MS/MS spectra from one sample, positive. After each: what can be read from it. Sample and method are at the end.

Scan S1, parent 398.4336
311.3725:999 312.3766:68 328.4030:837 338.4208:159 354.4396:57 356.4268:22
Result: Composition C26H56NO+; not identified further. A better scan would help confirm this. RT = 67.2 min

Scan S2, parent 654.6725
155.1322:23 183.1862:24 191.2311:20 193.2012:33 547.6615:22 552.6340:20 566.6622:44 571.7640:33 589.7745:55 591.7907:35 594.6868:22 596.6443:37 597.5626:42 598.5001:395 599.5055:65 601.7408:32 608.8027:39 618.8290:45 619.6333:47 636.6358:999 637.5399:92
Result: Reads as inorganic or metal-containing ion. RT = 67.3 min

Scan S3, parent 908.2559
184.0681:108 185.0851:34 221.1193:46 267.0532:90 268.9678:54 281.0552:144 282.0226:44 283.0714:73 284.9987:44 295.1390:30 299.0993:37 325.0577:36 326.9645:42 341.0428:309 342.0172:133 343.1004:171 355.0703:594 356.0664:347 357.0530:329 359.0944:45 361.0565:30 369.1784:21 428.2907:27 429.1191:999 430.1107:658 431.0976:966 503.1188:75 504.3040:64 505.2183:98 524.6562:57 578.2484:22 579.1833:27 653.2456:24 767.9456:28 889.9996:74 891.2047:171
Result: Reads as siloxane background ion. A better scan would help confirm this. RT = 67.3 min

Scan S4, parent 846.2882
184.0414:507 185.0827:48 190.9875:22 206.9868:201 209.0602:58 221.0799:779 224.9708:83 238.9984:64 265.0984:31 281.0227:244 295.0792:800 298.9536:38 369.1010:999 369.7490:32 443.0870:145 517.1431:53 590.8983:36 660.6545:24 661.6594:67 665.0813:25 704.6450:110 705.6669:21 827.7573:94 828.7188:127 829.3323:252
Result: Reads as siloxane background ion. A better scan would help confirm this. RT = 67.4 min

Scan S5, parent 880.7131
184.0601:999[C8H10NO4+] 524.6423:31 577.5787:24 594.6815:23 607.6435:23 697.7962:23 739.7911:171 820.7783:56 821.8037:110 844.8568:47 845.9492:39 862.0067:67 862.9691:128
Result: Tentative composition C52H99NO7P+. RT = 67.4 min

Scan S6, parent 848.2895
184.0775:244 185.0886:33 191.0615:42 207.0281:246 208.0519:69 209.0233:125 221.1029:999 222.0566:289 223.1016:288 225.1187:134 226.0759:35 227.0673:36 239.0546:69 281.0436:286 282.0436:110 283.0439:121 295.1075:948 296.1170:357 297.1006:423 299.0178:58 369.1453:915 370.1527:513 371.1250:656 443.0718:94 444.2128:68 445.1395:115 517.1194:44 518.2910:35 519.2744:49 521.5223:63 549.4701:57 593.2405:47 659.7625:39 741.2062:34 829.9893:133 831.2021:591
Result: Reads as siloxane background ion. A better scan would help confirm this. RT = 67.4 min

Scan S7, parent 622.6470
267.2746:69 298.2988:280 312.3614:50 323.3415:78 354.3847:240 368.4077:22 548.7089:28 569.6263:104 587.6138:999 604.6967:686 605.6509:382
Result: Composition C41H84NO2+; not identified further. A better scan would help confirm this. RT = 67.5 min

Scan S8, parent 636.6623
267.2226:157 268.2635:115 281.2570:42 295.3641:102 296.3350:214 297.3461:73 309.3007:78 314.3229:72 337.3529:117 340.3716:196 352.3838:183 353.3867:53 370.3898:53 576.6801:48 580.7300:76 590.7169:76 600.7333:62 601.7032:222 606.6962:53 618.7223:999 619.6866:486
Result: Tentative composition C42H86NO2+. RT = 67.6 min

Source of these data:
Organism or sample type: Homo sapiens
Acquired on: LTQ Orbitrap Velos
Extract: MPLEx chloroform phase (lipids)
Time: 12 h
Treatment: icMERS-CoV infection
Method: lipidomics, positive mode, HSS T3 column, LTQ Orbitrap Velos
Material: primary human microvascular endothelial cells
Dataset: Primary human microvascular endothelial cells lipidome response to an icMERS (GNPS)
